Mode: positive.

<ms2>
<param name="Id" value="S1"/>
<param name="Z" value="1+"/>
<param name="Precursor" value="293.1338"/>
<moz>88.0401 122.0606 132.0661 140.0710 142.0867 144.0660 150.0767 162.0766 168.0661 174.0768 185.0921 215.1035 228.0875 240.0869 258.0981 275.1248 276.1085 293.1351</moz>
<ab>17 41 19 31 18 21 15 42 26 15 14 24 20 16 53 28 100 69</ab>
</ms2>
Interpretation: C11H21N2O7+; most likely C11H20N2O7 as [M+H]+. No structure assigned. Confidence 0.71. Eluted at 89 s.
Peak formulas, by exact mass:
293.1351 C11H21N2O7+ (precursor)
276.1085 C11H18NO7+ (loss of NH3)
275.1248 C11H19N2O6+ (loss of H2O)
258.0981 C11H16NO6+ (loss of H2O + NH3)
240.0869 C11H14NO5+ (loss of 2 H2O + NH3)
228.0875 C10H14NO5+ (loss of CH7NO2)
215.1035 C9H15N2O4+ (loss of C2H6O3)
185.0921 C8H13N2O3+ (loss of C3H8O4)
174.0768 C7H12NO4+ (loss of C4H9NO3)
168.0661 C8H10NO3+ (loss of C3H11NO4)
162.0766 C6H12NO4+ (loss of C5H9NO3)
150.0767 C5H12NO4+ (loss of C6H9NO3)
144.0660 C6H10NO3+ (loss of C5H11NO4)
142.0867 C7H12NO2+ (loss of C4H9NO5)
140.0710 C7H10NO2+ (loss of C4H11NO5)
132.0661 C5H10NO3+ (loss of C6H11NO4)
122.0606 C7H8NO+ (loss of C4H13NO6)
88.0401 C3H6NO2+

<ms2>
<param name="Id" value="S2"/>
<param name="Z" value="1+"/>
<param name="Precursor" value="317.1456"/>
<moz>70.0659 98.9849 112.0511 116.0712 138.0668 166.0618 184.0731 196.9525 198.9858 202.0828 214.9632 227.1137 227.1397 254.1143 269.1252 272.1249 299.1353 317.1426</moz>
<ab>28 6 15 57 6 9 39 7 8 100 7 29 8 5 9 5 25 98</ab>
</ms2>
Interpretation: Low-mass fragments fit 138.0668 C6H8N3O+, 116.0712 C5H10NO2+, 112.0511 C4H6N3O+, 70.0659 C4H8N+. Commonly read as 70.0659 (proline immonium), though other structures fit. No confident formula. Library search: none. Eluted at 89 s.

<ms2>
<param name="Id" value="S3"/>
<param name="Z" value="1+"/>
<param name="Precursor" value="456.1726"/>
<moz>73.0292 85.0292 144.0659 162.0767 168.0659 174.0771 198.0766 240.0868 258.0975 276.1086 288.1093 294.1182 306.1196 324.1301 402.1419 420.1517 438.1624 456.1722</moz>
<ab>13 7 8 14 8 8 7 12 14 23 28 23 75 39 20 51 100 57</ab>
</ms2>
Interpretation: C17H30NO13+; most likely C17H29NO13 as [M+H]+. No structure assigned. Confidence 0.79. Eluted at 89 s.
Peak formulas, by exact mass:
456.1722 C17H30NO13+ (precursor)
438.1624 C17H28NO12+ (loss of H2O)
420.1517 C17H26NO11+ (loss of 2 H2O)
402.1419 C17H24NO10+ (loss of 3 H2O)
324.1301 C12H22NO9+ (loss of C5H8O4)
306.1196 C12H20NO8+ (loss of C5H10O5)
288.1093 C12H18NO7+ (loss of C5H12O6)
276.1086 C11H18NO7+ (loss of C6H12O6)
258.0975 C11H16NO6+ (loss of C6H14O7)
240.0868 C11H14NO5+
198.0766 C9H12NO4+
174.0771 C7H12NO4+
168.0659 C8H10NO3+
162.0767 C6H12NO4+
144.0659 C6H10NO3+
85.0292 C4H5O2+
73.0292 C3H5O2+

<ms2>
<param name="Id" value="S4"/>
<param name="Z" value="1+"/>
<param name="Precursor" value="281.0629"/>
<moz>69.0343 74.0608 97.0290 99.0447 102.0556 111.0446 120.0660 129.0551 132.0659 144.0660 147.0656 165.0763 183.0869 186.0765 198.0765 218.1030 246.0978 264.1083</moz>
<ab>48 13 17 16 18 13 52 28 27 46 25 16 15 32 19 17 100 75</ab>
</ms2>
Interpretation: Precursor loses H3PO4 to 183.0869. Low-mass fragments fit 129.0551 C6H9O3+, 120.0660 C4H10NO3+, 111.0446 C6H7O2+, 99.0447 C5H7O2+, 97.0290 C5H5O2+, 74.0608 C3H8NO+, 69.0343 C4H5O+. No confident formula. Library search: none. Eluted at 89 s.

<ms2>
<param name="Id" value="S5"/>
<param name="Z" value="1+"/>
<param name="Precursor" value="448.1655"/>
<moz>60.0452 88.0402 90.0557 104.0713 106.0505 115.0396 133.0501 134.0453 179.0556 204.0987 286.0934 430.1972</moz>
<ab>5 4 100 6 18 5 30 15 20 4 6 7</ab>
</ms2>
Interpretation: Low-mass fragments fit 133.0501 C5H9O4+, 106.0505 C3H8NO3+, 104.0713 C4H10NO2+, 90.0557 C3H8NO2+. No confident formula. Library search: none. Eluted at 90 s.

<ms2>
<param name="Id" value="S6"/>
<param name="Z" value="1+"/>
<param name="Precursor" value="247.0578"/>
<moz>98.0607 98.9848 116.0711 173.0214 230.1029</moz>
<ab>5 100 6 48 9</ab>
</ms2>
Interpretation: Likely glycero-3-phospho-(1'-glycerol), O=P(O)(OCC(O)CO)OCC(O)CO (C6H15O8P, [M+H]+). Confidence 0.71. Eluted at 90 s.
Peak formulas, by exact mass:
173.0214 C3H10O6P+ (loss of C3H6O2)
98.9848 H4O4P+ (loss of C6H12O4)
Ranked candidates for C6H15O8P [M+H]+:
71% glycero-3-phospho-(1'-glycerol), O=P(O)(OCC(O)CO)OCC(O)CO
4% O=P(O)(OCC(O)CO)OC(CO)CO
25% other

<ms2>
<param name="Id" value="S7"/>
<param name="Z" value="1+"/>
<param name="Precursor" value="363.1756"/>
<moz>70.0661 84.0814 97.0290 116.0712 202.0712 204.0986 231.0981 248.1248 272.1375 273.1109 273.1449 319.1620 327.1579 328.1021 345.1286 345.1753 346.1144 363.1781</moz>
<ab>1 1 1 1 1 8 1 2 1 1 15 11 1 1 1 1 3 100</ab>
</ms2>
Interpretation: Low-mass fragments fit 116.0712 C5H10NO2+, 97.0290 C5H5O2+, 84.0814 C5H10N+. No confident formula. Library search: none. Eluted at 90 s.

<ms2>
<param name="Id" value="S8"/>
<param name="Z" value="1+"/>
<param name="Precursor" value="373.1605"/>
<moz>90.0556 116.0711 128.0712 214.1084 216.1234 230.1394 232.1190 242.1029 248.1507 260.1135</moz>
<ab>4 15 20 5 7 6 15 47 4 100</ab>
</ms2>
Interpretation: Tentative formulas, best first: C16H25N2O8+ (score 0.62, explains 86%). If C16H25N2O8+: main product ions: 260.1135 C11H18NO6+, 248.1507 C11H22NO5+, 242.1029 C11H16NO5+, 232.1190 C10H18NO5+, 230.1394 C11H20NO4+, 216.1234 C10H18NO4+, 214.1084 C10H16NO4+, 128.0712 C6H10NO2+, 116.0711 C5H10NO2+, 90.0556 C3H8NO2+. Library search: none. Eluted at 90 s.

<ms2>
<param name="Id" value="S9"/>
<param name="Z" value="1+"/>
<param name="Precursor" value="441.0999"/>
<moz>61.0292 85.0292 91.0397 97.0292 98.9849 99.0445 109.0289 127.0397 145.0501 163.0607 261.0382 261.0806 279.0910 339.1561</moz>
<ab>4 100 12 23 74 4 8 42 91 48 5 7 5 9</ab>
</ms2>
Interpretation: C12H26O15P+; most likely C12H25O15P as [M+H]+. No structure assigned. Confidence 0.85. Eluted at 90 s.
Peak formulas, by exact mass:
261.0382 C6H14O9P+ (loss of C6H12O6)
163.0607 C6H11O5+
145.0501 C6H9O4+
127.0397 C6H7O3+
109.0289 C6H5O2+
99.0445 C5H7O2+
98.9849 H4O4P+
97.0292 C5H5O2+
91.0397 C3H7O3+
85.0292 C4H5O2+
61.0292 C2H5O2+

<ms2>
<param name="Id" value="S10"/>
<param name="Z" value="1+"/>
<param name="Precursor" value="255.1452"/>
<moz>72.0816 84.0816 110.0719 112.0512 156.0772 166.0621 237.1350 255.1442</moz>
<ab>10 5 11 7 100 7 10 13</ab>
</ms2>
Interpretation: Tentatively valylhistidine, CC(C)C(N)C(=O)NC(Cc1cnc[nH]1)C(=O)O or a related isomer (C11H18N4O3, [M+H]+). Confidence 0.64. Eluted at 90 s.
Peak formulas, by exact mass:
255.1442 C11H19N4O3+ (precursor)
237.1350 C11H17N4O2+ (loss of H2O)
166.0621 C7H8N3O2+ (loss of C4H11NO)
156.0772 C6H10N3O2+ (loss of C5H9NO)
112.0512 C4H6N3O+ (loss of C7H13NO2)
110.0719 C5H8N3+ (loss of C6H11NO3)
84.0816 C5H10N+ (loss of C6H9N3O3)
72.0816 C4H10N+ (loss of C7H9N3O3)
Ranked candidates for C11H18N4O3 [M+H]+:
64% valylhistidine, CC(C)C(N)C(=O)NC(Cc1cnc[nH]1)C(=O)O
36% other

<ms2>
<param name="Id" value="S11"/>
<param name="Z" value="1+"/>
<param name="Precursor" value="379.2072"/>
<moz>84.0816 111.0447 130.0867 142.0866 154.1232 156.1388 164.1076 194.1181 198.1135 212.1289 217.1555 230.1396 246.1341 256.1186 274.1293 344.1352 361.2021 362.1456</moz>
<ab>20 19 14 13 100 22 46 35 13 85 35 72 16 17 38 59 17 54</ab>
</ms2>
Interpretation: C16H31N2O8+; most likely C16H30N2O8 as [M+H]+. No structure assigned. Confidence 0.72. Eluted at 90 s.
Peak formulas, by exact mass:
274.1293 C12H20NO6+ (loss of C4H11NO2)
246.1341 C11H20NO5+ (loss of C5H11NO3)
230.1396 C11H20NO4+ (loss of C5H11NO4)
217.1555 C10H21N2O3+ (loss of C6H10O5)
212.1289 C11H18NO3+ (loss of C5H13NO5)
198.1135 C10H16NO3+ (loss of C6H15NO5)
194.1181 C11H16NO2+ (loss of C5H15NO6)
164.1076 C10H14NO+
156.1388 C9H18NO+
154.1232 C9H16NO+
142.0866 C7H12NO2+
130.0867 C6H12NO2+
111.0447 C6H7O2+
84.0816 C5H10N+

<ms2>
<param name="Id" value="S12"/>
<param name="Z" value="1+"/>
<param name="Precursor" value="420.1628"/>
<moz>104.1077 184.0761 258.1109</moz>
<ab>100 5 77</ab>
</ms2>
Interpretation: Precursor loses C6H10O5 to 258.1109. Tentative formulas, best first: C19H27NNaO8+ (score 0.59, explains 87%). If right, neutral C19H27NO8, [M+Na]+. If C19H27NNaO8+: main product ions: 258.1109 C13H17NNaO3+, 184.0761 C12H10NO+, 104.1077 C5H14NO+. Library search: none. Eluted at 90 s.

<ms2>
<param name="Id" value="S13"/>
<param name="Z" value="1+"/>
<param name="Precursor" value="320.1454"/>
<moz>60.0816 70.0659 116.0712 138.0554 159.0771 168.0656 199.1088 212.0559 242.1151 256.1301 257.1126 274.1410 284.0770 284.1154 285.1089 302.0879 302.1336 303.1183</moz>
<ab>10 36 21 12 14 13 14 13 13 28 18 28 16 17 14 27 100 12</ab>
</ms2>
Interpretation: Precursor loses H2O + NH3 to 285.1089, CH2O2 to 274.1410, CH2O2 + H2O to 256.1301. Low-mass fragments fit 159.0771 C6H11N2O3+, 138.0554 C7H8NO2+, 116.0712 C5H10NO2+, 70.0659 C4H8N+, 60.0816 C3H10N+. Commonly read as 70.0659 (proline immonium), though other structures fit. No confident formula. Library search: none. Eluted at 91 s.

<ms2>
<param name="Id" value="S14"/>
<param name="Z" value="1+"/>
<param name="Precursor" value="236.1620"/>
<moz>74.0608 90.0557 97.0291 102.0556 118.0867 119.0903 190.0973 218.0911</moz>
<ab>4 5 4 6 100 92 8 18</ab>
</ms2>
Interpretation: Low-mass fragments fit 118.0867 C5H12NO2+, 102.0556 C4H8NO2+, 90.0557 C3H8NO2+. No confident formula. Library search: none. Eluted at 91 s.

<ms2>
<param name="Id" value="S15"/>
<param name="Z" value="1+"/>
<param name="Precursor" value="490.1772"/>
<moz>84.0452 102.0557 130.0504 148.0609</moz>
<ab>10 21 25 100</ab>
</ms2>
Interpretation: Likely magnesium adduct ion: MgC17H30N4O11+. Confidence 0.56. Eluted at 91 s.

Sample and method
Source given for the study: cereal vinegar sediment (food)
Acquired on: Q Exactive HF-X
Material: cereal vinegar sediment
Extract: 80% methanol
Method: positive mode, HSS T3, Q Exactive HF-X
Study: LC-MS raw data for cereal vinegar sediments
